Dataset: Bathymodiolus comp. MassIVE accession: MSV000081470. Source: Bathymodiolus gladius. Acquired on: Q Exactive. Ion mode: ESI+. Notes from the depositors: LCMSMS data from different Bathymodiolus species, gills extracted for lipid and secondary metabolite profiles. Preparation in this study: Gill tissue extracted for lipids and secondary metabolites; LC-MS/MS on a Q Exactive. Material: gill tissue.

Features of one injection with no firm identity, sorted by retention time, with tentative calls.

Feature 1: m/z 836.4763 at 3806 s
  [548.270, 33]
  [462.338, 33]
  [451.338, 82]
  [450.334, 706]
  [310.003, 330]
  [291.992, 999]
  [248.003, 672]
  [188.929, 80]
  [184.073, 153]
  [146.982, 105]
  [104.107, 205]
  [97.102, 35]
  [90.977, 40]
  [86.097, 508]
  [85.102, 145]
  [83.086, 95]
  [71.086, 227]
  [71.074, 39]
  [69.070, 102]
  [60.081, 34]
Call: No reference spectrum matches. No confident formula. Small ions: 104.107 C5H14NO+, 86.097 C5H12N+, 85.102 C6H13+, 83.086 C6H11+, 71.086 C5H11+, 69.070 C5H9+. Often a marker: 104.107 (choline); isomers are possible.

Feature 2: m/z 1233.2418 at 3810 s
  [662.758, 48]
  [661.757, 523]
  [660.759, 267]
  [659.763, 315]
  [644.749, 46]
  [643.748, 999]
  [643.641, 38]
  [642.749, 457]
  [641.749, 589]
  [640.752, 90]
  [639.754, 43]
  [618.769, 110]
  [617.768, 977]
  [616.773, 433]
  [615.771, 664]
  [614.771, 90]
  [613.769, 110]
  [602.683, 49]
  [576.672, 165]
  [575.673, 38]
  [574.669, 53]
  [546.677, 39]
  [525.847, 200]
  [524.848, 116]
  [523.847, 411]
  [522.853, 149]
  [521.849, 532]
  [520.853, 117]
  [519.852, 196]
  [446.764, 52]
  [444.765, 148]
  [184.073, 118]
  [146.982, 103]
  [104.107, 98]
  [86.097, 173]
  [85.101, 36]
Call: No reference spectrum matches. No confident formula. Small ions: 104.107 C5H14NO+, 86.097 C5H12N+.

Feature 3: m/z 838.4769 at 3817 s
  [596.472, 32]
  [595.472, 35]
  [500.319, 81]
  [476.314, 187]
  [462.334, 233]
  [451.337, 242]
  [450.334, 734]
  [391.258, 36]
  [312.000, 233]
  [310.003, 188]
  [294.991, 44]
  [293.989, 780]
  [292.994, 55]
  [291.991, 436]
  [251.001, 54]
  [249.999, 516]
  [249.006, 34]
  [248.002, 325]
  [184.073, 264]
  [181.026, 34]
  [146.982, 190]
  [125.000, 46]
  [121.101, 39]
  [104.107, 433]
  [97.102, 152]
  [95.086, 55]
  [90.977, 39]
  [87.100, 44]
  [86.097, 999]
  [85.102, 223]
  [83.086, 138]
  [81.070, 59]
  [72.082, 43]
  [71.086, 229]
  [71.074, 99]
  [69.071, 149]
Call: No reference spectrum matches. No confident formula. Small ions: 104.107 C5H14NO+, 97.102 C7H13+, 95.086 C7H11+, 86.097 C5H12N+, 85.102 C6H13+, 83.086 C6H11+, 81.070 C6H9+, 69.071 C5H9+. Often a marker: 104.107 (choline); isomers are possible.

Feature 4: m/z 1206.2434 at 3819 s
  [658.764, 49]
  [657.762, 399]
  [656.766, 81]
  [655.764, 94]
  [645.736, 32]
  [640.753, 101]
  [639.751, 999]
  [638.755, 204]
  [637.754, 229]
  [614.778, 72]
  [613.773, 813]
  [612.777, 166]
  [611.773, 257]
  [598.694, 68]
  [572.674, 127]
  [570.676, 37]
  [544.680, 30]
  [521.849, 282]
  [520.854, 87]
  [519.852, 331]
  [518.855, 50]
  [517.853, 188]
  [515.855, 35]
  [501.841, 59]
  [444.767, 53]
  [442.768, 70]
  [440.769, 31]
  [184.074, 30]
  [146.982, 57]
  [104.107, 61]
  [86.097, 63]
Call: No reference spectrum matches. No confident formula. Small ions: 104.107 C5H14NO+, 86.097 C5H12N+.

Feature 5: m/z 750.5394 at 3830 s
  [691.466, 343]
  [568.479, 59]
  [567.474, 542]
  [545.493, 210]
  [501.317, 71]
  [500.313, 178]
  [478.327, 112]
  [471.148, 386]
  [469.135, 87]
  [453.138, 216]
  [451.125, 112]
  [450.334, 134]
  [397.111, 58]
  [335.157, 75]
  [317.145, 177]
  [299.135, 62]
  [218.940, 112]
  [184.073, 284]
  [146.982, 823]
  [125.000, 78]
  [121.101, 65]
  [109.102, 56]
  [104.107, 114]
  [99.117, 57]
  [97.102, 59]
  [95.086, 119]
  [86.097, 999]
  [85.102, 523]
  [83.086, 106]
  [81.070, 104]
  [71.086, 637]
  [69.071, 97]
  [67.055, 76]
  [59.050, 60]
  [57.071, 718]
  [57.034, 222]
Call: Tentative composition C41H78NNaO7P+.

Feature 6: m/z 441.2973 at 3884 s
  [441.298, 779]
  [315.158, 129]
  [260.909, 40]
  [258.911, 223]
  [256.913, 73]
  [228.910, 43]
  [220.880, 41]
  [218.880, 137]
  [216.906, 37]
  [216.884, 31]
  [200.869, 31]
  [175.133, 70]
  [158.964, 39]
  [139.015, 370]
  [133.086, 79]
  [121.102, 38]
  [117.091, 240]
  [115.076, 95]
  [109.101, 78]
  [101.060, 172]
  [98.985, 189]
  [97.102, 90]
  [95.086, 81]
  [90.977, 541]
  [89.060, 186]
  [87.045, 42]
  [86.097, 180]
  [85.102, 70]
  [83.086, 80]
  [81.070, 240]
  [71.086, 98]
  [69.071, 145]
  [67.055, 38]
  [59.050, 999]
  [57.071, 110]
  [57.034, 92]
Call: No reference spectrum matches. No confident formula. Small ions: 117.091 C6H13O2+, 115.076 C6H11O2+, 101.060 C5H9O2+, 89.060 C4H9O2+, 86.097 C5H12N+, 81.070 C6H9+, 71.086 C5H11+, 57.034 C3H5O+. Often a marker: 89.060 (polyethylene glycol unit), 86.097 (leucine or isoleucine immonium); isomers are possible.

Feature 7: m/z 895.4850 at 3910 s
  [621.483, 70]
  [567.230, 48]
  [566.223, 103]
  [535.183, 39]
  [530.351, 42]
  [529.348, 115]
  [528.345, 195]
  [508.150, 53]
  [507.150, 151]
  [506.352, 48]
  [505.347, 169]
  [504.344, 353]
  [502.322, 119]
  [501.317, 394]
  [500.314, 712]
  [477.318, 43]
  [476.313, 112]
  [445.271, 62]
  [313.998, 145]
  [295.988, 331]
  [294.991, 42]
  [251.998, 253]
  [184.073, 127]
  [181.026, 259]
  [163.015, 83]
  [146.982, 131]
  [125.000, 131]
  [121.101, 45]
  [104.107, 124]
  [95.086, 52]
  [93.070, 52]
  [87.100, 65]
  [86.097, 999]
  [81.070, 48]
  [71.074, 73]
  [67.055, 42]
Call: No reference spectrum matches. No confident formula. Small ions: 104.107 C5H14NO+, 95.086 C7H11+, 93.070 C7H9+, 86.097 C5H12N+.

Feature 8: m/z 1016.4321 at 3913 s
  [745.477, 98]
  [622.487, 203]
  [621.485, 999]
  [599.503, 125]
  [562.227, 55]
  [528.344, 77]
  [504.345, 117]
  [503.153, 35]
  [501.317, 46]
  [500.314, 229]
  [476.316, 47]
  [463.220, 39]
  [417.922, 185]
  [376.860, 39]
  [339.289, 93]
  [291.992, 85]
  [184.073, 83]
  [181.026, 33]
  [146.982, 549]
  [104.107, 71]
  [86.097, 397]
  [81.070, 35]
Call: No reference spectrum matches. No confident formula. Small ions: 104.107 C5H14NO+, 86.097 C5H12N+.
